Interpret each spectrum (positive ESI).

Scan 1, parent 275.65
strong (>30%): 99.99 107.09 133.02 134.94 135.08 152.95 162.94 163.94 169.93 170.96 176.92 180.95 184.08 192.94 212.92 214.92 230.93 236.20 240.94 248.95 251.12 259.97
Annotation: Likely inorganic or metal-containing ion. Confidence 0.65. Eluted at 355 s.

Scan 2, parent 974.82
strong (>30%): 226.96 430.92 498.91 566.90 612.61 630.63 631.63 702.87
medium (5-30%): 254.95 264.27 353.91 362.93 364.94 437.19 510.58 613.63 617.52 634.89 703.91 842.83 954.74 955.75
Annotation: Best ion formula, uncertain: C63H108NO6+. Eluted at 753 s.

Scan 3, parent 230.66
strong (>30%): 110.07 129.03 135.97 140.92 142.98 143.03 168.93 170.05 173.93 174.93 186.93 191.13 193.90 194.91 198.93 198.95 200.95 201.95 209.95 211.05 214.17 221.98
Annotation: Likely inorganic or metal-containing ion. Confidence 0.65. Eluted at 144 s.

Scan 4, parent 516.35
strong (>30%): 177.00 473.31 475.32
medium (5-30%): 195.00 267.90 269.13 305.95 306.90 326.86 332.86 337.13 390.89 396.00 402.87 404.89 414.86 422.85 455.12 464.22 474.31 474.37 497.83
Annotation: Composition C25H52NNaO6P+; not identified further. This ion alone may not settle the call. Eluted at 456 s.

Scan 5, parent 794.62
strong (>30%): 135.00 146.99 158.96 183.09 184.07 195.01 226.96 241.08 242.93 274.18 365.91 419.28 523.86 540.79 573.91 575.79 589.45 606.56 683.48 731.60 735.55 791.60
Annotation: Best ion formula, uncertain: C46H85NO7P+. This scan alone may not settle the call. Eluted at 610 s.

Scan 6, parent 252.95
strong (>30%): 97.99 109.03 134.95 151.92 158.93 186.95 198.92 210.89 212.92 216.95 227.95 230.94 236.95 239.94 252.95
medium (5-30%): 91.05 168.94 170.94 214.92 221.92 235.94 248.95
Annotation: Likely inorganic or metal-containing ion. Confidence 0.65. Eluted at 326 s.

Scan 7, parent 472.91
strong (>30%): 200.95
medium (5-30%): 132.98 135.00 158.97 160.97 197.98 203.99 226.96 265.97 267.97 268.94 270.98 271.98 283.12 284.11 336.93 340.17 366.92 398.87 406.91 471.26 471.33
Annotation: Likely inorganic or metal-containing ion. Confidence 0.65. Eluted at 731 s.

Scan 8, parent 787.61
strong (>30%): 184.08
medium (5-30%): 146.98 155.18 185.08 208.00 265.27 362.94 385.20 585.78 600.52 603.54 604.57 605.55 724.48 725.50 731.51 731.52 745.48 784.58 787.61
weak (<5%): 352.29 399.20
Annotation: Best ion formula, uncertain: C44H85NO8P+. The selected precursor is its M+1 isotope peak. Confidence 0.61. Eluted at 516 s.

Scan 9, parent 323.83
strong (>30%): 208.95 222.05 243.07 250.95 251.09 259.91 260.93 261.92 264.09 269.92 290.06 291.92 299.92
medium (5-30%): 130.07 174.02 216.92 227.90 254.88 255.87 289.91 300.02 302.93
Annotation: Likely inorganic or metal-containing ion. Confidence 0.65. Eluted at 249 s.

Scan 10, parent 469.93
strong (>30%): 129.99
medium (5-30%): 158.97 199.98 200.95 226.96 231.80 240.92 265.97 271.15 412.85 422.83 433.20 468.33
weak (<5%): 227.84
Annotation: Likely inorganic or metal-containing ion. Confidence 0.65. Eluted at 681 s.

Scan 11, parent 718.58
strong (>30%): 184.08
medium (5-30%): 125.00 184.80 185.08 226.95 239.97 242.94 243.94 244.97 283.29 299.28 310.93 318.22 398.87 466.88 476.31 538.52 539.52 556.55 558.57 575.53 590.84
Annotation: Tentatively the lipid PC O-32:1 (C40H80NO7P, [M+H]+). This scan alone may not settle the call. Confidence 0.65. Eluted at 566 s.

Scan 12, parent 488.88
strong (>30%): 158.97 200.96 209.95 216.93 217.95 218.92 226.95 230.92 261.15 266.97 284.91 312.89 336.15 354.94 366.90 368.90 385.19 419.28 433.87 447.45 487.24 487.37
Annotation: Likely inorganic or metal-containing ion. Confidence 0.65. Eluted at 728 s.

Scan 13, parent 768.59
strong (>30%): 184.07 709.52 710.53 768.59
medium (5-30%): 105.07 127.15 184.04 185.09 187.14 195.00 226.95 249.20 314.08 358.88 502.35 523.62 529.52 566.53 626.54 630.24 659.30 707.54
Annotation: Tentatively the lipid PC O-36:4 (C44H83NO7P, [M]+). Eluted at 487 s.

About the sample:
Sample origin: Homo sapiens
Acquired on: maXis
Sample metadata: extract: ethyl acetate then methanol; material: sputum; clinical group: cystic fibrosis; method: Bruker maXis qTOF, positive mode, LC-MS/MS
Project: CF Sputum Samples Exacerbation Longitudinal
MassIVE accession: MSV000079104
